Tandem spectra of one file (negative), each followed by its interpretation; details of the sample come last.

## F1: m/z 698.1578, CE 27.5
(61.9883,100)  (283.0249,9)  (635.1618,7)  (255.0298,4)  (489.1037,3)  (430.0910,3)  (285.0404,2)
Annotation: Formula candidates: C29H32NO19- (100% of fragment height). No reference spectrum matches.

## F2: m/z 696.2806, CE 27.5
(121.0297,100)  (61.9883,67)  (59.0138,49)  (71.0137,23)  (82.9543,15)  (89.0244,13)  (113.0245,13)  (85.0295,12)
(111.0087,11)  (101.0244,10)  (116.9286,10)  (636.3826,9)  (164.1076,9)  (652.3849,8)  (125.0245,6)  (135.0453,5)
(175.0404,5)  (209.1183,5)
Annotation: Formula candidates: C40H42NO10- (80% of fragment height). If C40H42NO10-: fragment formulas: 209.1183 C12H17O3-, 175.0404 C10H7O3-, 164.1076 C10H14NO-, 135.0453 C8H7O2-, 125.0245 C6H5O3-, 121.0297 C7H5O2-, 113.0245 C5H5O3-, 111.0087 C5H3O3-, 101.0244 C4H5O3-, 89.0244 C3H5O3-, 85.0295 C4H5O2-, 71.0137 C3H3O2-, 59.0138 C2H3O2-. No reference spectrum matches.

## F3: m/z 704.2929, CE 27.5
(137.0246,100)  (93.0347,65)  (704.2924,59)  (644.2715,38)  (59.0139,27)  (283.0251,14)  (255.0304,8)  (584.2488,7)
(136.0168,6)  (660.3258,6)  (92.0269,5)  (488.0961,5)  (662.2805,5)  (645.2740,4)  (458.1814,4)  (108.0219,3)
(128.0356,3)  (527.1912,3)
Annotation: Tentative composition C35H46NO14-.
Peak formulas, by exact mass: 704.2924 = precursor; 662.2805 = C33H44NO13- loss of C2H2O; 644.2715 = C33H42NO12- loss of C2H4O2; 584.2488 = C31H38NO10-; 137.0246 = C7H5O3-; 93.0347 = C6H5O-; 59.0139 = C2H3O2-

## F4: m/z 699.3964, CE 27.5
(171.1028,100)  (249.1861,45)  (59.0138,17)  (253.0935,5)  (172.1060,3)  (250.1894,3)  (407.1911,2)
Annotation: Formula candidates: C36H59O13- (90% of fragment height). If C36H59O13-: peaks explained: 253.0935 C9H17O8-, 249.1861 C16H25O2-, 171.1028 C9H15O3-, 59.0138 C2H3O2-. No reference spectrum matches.

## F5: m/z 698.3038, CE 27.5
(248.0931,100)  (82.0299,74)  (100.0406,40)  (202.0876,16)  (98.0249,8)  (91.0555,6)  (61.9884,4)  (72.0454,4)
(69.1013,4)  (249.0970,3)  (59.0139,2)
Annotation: Formula candidates: C33H48NO15- (86% of fragment height). If C33H48NO15-: assigned ions: 248.0931 C13H14NO4-, 202.0876 C12H12NO2-, 100.0406 C4H6NO2-, 98.0249 C4H4NO2-, 91.0555 C7H7-, 82.0299 C4H4NO-. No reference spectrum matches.

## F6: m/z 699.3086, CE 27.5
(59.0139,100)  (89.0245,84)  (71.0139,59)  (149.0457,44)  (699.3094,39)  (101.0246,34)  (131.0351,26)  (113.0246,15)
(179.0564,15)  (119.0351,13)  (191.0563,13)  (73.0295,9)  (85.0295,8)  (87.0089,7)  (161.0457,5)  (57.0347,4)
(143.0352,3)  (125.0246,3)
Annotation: C30H51O18-; most likely C30H52O18 as [M-H]-. No structure assigned.
Peak formulas, by exact mass: 699.3094 = precursor; 191.0563 = C7H11O6-; 179.0564 = C6H11O6-; 161.0457 = C6H9O5-; 149.0457 = C5H9O5-; 131.0351 = C5H7O4-; 119.0351 = C4H7O4-; 113.0246 = C5H5O3-; 101.0246 = C4H5O3-; 89.0245 = C3H5O3-; 87.0089 = C3H3O3-; 85.0295 = C4H5O2-; 73.0295 = C3H5O2-; 71.0139 = C3H3O2-; 59.0139 = C2H3O2-

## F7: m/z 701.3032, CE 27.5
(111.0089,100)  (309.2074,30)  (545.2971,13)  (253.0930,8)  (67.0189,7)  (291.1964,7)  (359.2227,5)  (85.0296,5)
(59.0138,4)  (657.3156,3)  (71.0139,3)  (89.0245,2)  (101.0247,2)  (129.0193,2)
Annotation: C33H49O16-; most likely C33H50O16 as [M-H]-. No structure assigned.
Peak formulas, by exact mass: 545.2971 = C27H45O11-; 359.2227 = C22H31O4-; 309.2074 = C18H29O4-; 291.1964 = C18H27O3-; 253.0930 = C9H17O8-; 111.0089 = C5H3O3-; 85.0296 = C4H5O2-; 67.0189 = C4H3O-

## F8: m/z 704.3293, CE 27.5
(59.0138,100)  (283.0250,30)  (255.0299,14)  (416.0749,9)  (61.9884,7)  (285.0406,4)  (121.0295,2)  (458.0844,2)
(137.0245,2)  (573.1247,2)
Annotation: Small ions: 59.0138 C2H3O2-. Formula candidates: C36H50NO13- (94% of fragment height). Top candidate: [M-H]- of C36H51NO13. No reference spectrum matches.

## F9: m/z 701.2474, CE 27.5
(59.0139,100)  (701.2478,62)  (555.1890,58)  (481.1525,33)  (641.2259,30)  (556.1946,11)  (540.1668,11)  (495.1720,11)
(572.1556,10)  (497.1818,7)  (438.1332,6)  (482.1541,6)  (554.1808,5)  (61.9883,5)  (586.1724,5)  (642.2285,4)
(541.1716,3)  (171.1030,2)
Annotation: Mass differences fit C2H4O2 to 641.2259, C6H10O4 to 555.1890. Formula candidates: C33H38FN4O12- (98% of fragment height). Top candidate: [M-H]- of C33H39FN4O12. If C33H38FN4O12-: main product ions: 641.2259 C31H34FN4O10-, 59.0139 C2H3O2-. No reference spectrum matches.

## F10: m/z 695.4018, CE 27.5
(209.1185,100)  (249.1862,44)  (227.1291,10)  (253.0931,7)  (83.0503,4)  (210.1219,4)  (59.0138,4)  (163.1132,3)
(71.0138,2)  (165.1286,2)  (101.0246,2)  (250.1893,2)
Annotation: Formula candidates: C37H59O12- (92% of fragment height). Top candidate: [M-H]- of C37H60O12. If C37H59O12-: fragments: 253.0931 C9H17O8-, 249.1862 C16H25O2-, 227.1291 C12H19O4-, 209.1185 C12H17O3-, 83.0503 C5H7O-. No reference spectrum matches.

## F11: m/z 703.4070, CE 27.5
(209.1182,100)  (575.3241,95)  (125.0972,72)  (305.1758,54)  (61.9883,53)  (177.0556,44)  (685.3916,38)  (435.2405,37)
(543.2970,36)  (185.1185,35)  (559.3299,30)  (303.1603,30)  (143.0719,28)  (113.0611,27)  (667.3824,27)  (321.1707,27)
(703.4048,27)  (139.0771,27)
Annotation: Tentative composition C39H59O11-.
Peak formulas, by exact mass: 703.4048 = precursor; 575.3241 = C32H47O9-; 559.3299 = C32H47O8-; 543.2970 = C31H43O8-; 435.2405 = C24H35O7-; 321.1707 = C18H25O5-; 305.1758 = C18H25O4-; 303.1603 = C18H23O4-; 209.1182 = C12H17O3-; 185.1185 = C10H17O3-; 177.0556 = C10H9O3-; 143.0719 = C7H11O3-; 139.0771 = C8H11O2-; 125.0972 = C8H13O-; 113.0611 = C6H9O2-

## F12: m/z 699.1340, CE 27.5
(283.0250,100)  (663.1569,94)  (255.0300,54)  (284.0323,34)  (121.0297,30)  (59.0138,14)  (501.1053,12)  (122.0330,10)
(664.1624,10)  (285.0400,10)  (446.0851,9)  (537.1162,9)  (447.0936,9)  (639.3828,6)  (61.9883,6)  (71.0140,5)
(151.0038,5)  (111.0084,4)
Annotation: Tentative composition C30H32ClO17-.
Peak formulas, by exact mass: 663.1569 = C30H31O17- loss of HCl; 537.1162 = C25H26ClO11-; 501.1053 = C24H21O12-; 285.0400 = C15H9O6-; 284.0323 = C15H8O6-•; 121.0297 = C7H5O2-; 111.0084 = C5H3O3-; 71.0140 = C3H3O2-; 59.0138 = C2H3O2-

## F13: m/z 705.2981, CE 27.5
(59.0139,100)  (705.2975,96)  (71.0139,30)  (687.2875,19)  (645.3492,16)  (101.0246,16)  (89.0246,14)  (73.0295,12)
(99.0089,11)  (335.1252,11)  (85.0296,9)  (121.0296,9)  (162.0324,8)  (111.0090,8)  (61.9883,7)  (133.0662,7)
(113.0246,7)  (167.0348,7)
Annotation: Mass differences fit H2O to 687.2875. Small ions: 113.0246 C5H5O3-, 111.0090 C5H3O3-, 101.0246 C4H5O3-, 99.0089 C4H3O3-, 89.0246 C3H5O3-, 85.0296 C4H5O2-, 73.0295 C3H5O2-, 71.0139 C3H3O2-, 59.0139 C2H3O2-. Formula candidates: C33H45N4O13- (94% of fragment height). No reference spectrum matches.

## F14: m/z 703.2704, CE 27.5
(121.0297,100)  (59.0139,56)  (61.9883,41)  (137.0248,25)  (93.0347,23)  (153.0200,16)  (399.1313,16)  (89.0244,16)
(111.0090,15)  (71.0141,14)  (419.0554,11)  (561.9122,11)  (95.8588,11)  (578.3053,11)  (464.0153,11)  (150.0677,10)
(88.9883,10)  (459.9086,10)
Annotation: Small ions: 111.0090 C5H3O3-, 93.0347 C6H5O-, 89.0244 C3H5O3-, 71.0141 C3H3O2-, 59.0139 C2H3O2-. Possible markers: 93.0347 (phenolate), 89.0244 (lactate). No confident formula. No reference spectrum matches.

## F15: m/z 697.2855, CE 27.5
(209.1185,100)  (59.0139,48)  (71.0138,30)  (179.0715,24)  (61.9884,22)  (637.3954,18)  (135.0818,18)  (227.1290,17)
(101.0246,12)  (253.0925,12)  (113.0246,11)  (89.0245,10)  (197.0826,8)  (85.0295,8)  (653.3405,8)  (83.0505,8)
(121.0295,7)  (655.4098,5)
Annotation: Formula candidates: C37H45O13- (82% of fragment height); C25H49N2O20- (88% of fragment height). If C37H45O13-: fragment formulas: 253.0925 C9H17O8-, 227.1290 C12H19O4-, 209.1185 C12H17O3-, 197.0826 C10H13O4-, 179.0715 C10H11O3-, 135.0818 C9H11O-, 121.0295 C7H5O2-, 113.0246 C5H5O3-, 101.0246 C4H5O3-, 89.0245 C3H5O3-, 85.0295 C4H5O2-, 83.0505 C5H7O-, 71.0138 C3H3O2-, 59.0139 C2H3O2-. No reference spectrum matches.

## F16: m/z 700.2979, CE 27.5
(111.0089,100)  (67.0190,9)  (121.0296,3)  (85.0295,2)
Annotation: Small ions: 111.0089 C5H3O3-, 67.0190 C4H3O-. Formula candidates: C36H46NO13- (93% of fragment height); C24H50N3O20- (93% of fragment height). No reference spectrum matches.

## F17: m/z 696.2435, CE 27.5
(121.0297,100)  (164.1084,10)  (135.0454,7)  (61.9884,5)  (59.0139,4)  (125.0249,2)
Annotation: Small ions: 164.1084 C10H14NO-. Formula candidates: C39H38NO11- (96% of fragment height). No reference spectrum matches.

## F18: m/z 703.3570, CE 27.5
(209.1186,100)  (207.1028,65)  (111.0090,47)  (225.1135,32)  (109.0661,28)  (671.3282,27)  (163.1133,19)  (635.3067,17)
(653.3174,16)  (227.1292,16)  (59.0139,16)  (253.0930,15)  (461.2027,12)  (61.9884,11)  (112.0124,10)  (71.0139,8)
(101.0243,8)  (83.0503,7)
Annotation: Tentative composition C34H55O15-.
Peak formulas, by exact mass: 671.3282 = C33H51O14- loss of CH4O; 653.3174 = C33H49O13- loss of CH6O2; 635.3067 = C33H47O12- loss of CH8O3; 461.2027 = C21H33O11-; 253.0930 = C9H17O8-; 227.1292 = C12H19O4-; 225.1135 = C12H17O4-; 209.1186 = C12H17O3-; 207.1028 = C12H15O3-; 163.1133 = C11H15O-; 111.0090 = C5H3O3-; 109.0661 = C7H9O-; 101.0243 = C4H5O3-; 83.0503 = C5H7O-; 71.0139 = C3H3O2-; 59.0139 = C2H3O2-

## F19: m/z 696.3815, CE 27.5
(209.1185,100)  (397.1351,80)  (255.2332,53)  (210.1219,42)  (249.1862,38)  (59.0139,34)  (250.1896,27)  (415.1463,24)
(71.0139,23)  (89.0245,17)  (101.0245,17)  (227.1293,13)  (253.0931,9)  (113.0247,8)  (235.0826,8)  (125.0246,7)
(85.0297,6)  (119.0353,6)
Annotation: Small ions: 125.0246 C6H5O3-, 119.0353 C4H7O4-, 113.0247 C5H5O3-, 101.0245 C4H5O3-, 89.0245 C3H5O3-, 85.0297 C4H5O2-, 71.0139 C3H3O2-, 59.0139 C2H3O2-. Possible markers: 89.0245 (lactate). No confident formula. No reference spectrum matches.

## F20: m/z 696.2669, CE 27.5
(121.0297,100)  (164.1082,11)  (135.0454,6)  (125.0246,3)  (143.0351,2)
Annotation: Small ions: 164.1082 C10H14NO-. Formula candidates: C36H42NO13- (95% of fragment height). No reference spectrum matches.

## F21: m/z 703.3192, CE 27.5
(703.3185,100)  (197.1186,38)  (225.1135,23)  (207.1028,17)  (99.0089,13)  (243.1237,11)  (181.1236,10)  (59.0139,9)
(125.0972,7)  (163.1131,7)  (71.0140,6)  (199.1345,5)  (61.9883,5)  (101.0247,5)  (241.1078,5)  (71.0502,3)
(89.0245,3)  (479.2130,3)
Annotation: Tentative composition C33H51O16-.
Peak formulas, by exact mass: 703.3185 = precursor; 479.2130 = C21H35O12-; 243.1237 = C12H19O5-; 241.1078 = C12H17O5-; 225.1135 = C12H17O4-; 207.1028 = C12H15O3-; 199.1345 = C11H19O3-; 197.1186 = C11H17O3-; 181.1236 = C11H17O2-; 163.1131 = C11H15O-; 125.0972 = C8H13O-; 101.0247 = C4H5O3-; 99.0089 = C4H3O3-; 89.0245 = C3H5O3-; 71.0502 = C4H7O-; 71.0140 = C3H3O2-; 59.0139 = C2H3O2-

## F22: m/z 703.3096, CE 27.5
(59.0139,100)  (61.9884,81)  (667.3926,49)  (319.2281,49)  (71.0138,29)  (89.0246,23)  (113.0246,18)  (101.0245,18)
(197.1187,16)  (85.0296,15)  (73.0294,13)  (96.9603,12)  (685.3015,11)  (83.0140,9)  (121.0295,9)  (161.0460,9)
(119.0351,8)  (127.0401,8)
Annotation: Mass differences fit H2O to 685.3015. Small ions: 127.0401 C6H7O3-, 113.0246 C5H5O3-, 101.0245 C4H5O3-, 89.0246 C3H5O3-, 85.0296 C4H5O2-, 83.0140 C4H3O2-, 73.0294 C3H5O2-, 71.0138 C3H3O2-, 59.0139 C2H3O2-. Possible markers: 113.0246 (hexuronic acid or hexose fragment), 89.0246 (lactate). No confident formula. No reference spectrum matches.

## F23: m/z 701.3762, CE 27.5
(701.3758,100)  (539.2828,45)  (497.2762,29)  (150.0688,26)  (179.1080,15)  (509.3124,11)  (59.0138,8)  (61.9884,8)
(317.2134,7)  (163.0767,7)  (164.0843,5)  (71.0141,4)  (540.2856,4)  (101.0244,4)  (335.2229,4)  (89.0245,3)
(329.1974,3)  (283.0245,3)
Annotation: Small ions: 101.0244 C4H5O3-, 89.0245 C3H5O3-, 71.0141 C3H3O2-, 59.0138 C2H3O2-. No confident formula. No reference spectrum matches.

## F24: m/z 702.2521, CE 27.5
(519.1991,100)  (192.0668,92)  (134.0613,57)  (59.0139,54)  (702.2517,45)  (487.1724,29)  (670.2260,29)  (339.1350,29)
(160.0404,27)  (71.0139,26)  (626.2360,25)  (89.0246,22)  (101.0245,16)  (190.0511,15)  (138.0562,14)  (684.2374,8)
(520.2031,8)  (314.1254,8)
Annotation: C33H40N3O14-; most likely C33H41N3O14 as [M-H]-. No structure assigned.
Peak formulas, by exact mass: 702.2517 = precursor; 670.2260 = C32H36N3O13- loss of CH4O; 626.2360 = C31H36N3O11- loss of C2H4O3; 519.1991 = C25H31N2O10-; 487.1724 = C24H27N2O9-; 339.1350 = C19H19N2O4-; 314.1254 = C14H20NO7-; 192.0668 = C10H10NO3-; 190.0511 = C10H8NO3-; 160.0404 = C9H6NO2-; 138.0562 = C7H8NO2-; 134.0613 = C8H8NO-; 101.0245 = C4H5O3-; 89.0246 = C3H5O3-; 71.0139 = C3H3O2-; 59.0139 = C2H3O2-

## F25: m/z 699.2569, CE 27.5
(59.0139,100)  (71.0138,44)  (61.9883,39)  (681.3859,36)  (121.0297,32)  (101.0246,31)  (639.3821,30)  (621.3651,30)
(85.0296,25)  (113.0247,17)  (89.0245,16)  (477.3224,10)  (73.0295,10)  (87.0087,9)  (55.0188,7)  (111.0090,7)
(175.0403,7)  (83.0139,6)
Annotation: Formula candidates: C26H43N4O18- (77% of fragment height). If C26H43N4O18-: assigned ions: 175.0403 C10H7O3-, 121.0297 C7H5O2-, 113.0247 C5H5O3-, 111.0090 C5H3O3-, 101.0246 C4H5O3-, 89.0245 C3H5O3-, 87.0087 C3H3O3-, 85.0296 C4H5O2-, 83.0139 C4H3O2-, 73.0295 C3H5O2-, 71.0138 C3H3O2-, 59.0139 C2H3O2-, 55.0188 C3H3O-. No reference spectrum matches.

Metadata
Study organism: Aconitum carmichaelii
Instrument: Q Exactive
Project: Reference metabolome of Aconitum carmichaelii, several tissues, redundant spectra removed
